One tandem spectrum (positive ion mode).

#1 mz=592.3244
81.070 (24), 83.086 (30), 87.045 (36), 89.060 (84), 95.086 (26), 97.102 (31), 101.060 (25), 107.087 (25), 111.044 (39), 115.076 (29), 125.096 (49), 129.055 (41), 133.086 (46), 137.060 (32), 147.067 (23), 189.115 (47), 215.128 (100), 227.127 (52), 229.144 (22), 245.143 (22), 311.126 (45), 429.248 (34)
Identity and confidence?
Ranked ion formulas (unconfirmed): C28H51NO10P+ (score 0.72, explains 92%); C33H47NNaO7+ (score 0.10, explains 92%). If right, neutral C28H50NO10P, [M+H]+. If C28H51NO10P+: main product ions: 311.126 C12H24O7P+, 229.144 C12H21O4+, 227.127 C12H19O4+, 215.128 C11H19O4+, 137.060 C8H9O2+, 129.055 C6H9O3+, 125.096 C8H13O+, 115.076 C6H11O2+, 111.044 C6H7O2+, 101.060 C5H9O2+, 97.102 C7H13+, 95.086 C7H11+, 89.060 C4H9O2+, 87.045 C4H7O2+, 83.086 C6H11+, 81.070 C6H9+. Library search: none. RT 295 s.

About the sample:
Listed for the study as a whole: Homo sapiens, environmental samples
Instrument: Orbitrap (Q-Exactive)
Study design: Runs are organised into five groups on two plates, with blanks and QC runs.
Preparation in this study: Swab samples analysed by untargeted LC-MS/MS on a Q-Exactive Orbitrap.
Material: swab
Accession: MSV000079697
